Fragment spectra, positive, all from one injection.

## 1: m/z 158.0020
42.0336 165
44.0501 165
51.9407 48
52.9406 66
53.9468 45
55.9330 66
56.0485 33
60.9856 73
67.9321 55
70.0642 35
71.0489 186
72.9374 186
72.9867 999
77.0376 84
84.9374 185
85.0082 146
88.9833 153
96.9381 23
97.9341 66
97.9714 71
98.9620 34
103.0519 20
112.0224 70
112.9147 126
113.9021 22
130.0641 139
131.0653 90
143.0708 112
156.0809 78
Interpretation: By mass alone: 42.0336 C2H4N+.

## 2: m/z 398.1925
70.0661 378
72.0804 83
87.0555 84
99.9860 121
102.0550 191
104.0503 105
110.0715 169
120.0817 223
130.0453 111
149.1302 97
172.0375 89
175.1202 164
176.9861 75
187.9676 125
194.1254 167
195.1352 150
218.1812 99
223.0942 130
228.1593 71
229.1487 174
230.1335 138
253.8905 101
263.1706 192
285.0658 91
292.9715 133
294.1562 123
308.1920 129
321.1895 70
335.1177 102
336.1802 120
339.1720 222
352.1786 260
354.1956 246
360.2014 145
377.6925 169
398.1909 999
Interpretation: By mass alone: 120.0817 C8H10N+, 102.0550 C4H8NO2+, 70.0661 C4H8N+. Commonly read as 120.0817 (phenylalanine immonium), 70.0661 (proline immonium), though other structures fit.

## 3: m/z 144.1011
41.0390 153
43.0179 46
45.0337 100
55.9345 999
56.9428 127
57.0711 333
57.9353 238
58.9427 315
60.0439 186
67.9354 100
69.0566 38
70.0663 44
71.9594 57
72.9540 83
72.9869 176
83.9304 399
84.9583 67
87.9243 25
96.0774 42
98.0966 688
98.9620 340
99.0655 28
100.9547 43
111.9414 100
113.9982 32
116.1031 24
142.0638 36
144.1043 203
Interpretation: Peaks explained: 98.0966 C6H12N+, 60.0439 C2H6NO+. Best ion formula, uncertain: C7H14NO2+. Some main peaks are unassigned, so the spectrum may be mixed.

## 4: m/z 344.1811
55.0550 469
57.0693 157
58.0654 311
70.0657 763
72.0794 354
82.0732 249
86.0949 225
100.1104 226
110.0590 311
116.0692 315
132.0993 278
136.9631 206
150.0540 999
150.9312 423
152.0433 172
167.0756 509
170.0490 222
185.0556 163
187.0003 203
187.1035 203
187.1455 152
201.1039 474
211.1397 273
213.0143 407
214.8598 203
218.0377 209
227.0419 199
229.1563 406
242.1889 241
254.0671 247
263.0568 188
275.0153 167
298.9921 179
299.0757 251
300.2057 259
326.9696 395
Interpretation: Best ion formula, uncertain: C15H26N3O6+. This spectrum alone may not be enough to confirm it.

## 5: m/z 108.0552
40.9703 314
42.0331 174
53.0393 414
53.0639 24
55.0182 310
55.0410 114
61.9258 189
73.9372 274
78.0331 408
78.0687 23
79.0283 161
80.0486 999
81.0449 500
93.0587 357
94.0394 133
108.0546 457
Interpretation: Mass differences fit HCN to 81.0449. Main product ions: 94.0394 C4H4N3+, 81.0449 C4H5N2+, 79.0283 C4H3N2+, 53.0393 C4H5+, 42.0331 C2H4N+. Likely formula C5H5N3 ([M+H]+, ion C5H6N3+).

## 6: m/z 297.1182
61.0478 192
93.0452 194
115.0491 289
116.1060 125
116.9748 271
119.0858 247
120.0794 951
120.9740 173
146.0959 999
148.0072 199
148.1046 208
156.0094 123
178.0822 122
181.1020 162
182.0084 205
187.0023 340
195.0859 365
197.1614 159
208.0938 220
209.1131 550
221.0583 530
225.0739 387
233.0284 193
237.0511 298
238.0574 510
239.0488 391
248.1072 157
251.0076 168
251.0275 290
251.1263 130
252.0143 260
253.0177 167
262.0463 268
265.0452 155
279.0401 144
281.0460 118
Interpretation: By mass alone: 146.0959 C10H12N+, 115.0491 C4H7N2O2+.

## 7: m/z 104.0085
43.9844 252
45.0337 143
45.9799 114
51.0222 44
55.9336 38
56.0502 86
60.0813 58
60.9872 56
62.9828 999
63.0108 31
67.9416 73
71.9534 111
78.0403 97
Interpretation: Reads as inorganic or metal-containing ion.

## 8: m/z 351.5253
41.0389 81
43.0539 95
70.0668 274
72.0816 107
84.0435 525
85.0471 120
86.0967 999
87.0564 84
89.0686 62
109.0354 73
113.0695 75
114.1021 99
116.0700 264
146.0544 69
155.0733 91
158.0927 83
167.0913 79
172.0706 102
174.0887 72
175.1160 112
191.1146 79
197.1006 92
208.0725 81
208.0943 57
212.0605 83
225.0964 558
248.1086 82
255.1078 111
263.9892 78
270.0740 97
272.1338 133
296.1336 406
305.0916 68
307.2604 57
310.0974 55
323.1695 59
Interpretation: By mass alone: 116.0700 C5H10NO2+, 86.0967 C5H12N+, 72.0816 C4H10N+. Commonly read as 86.0967 (leucine or isoleucine immonium), though other structures fit.

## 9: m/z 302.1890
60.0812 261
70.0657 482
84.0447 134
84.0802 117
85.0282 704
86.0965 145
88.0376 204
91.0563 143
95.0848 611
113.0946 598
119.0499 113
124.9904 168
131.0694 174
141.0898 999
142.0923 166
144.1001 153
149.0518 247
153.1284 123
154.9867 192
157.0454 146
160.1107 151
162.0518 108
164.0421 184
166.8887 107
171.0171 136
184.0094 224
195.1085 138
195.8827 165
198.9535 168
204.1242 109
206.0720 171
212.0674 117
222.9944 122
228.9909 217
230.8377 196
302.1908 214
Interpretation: By mass alone: 85.0282 C4H5O2+, 70.0657 C4H8N+, 60.0812 C3H10N+. Commonly read as 85.0282 (the acylcarnitine marker), 70.0657 (proline immonium), though other structures fit. Tentative formulas, best first: C15H29NO3P+ (44% of fragment height).

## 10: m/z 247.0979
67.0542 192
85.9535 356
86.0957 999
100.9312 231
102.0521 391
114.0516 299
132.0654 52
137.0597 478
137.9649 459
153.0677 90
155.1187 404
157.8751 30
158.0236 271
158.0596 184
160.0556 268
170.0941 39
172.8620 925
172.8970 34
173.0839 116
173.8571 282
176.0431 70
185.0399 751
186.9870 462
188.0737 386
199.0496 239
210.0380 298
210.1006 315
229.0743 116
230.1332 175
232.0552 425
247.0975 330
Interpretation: By mass alone: 155.1187 C8H15N2O+, 67.0542 C5H7+.

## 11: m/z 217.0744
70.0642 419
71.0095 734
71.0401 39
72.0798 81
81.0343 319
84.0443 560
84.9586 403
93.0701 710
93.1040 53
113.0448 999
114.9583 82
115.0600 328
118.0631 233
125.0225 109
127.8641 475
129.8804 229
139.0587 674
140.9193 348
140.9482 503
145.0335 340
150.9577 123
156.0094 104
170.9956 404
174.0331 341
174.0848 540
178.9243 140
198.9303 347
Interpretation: By mass alone: 93.0701 C7H9+, 84.0443 C4H6NO+, 70.0642 C4H8N+. Commonly read as 84.0443 (glutamate or glutamine fragment), 70.0642 (proline immonium), though other structures fit.

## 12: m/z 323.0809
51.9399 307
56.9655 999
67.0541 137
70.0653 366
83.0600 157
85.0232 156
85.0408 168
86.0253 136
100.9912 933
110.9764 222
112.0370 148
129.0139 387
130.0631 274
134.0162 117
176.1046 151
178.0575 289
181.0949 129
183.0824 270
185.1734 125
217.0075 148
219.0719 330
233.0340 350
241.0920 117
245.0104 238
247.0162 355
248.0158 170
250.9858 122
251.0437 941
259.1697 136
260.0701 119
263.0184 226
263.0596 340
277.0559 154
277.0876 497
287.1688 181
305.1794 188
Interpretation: Mass differences fit C2H4O2 to 263.0596. By mass alone: 83.0600 C4H7N2+, 70.0653 C4H8N+, 67.0541 C5H7+. Commonly read as 70.0653 (proline immonium), though other structures fit.

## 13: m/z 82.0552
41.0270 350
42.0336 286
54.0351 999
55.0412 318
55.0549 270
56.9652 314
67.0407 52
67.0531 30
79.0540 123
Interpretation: No confident match or formula.

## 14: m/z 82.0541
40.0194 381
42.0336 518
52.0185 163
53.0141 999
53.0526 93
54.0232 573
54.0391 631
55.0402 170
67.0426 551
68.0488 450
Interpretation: Mass differences fit C2H4 to 54.0232. By mass alone: 53.0141 C2HN2+, 52.0185 C3H2N+, 42.0336 C2H4N+.

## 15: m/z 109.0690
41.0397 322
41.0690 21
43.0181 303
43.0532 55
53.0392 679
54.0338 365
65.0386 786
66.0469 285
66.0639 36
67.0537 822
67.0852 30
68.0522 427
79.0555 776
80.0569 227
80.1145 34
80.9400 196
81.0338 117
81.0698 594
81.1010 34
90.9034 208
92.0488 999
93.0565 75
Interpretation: Unassigned.

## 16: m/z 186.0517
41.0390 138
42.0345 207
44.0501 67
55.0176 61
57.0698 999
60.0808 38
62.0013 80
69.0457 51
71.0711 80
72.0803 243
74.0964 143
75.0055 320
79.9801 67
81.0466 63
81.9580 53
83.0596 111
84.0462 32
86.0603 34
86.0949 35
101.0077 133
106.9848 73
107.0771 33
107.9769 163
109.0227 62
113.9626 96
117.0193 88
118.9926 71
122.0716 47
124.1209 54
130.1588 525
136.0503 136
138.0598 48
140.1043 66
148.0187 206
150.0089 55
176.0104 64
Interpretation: By mass alone: 74.0964 C4H12N+, 72.0803 C4H10N+, 42.0345 C2H4N+.

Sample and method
Organism or sample type: Homo sapiens
Mass spectrometer: 6545 Q-TOF LC/MS
Study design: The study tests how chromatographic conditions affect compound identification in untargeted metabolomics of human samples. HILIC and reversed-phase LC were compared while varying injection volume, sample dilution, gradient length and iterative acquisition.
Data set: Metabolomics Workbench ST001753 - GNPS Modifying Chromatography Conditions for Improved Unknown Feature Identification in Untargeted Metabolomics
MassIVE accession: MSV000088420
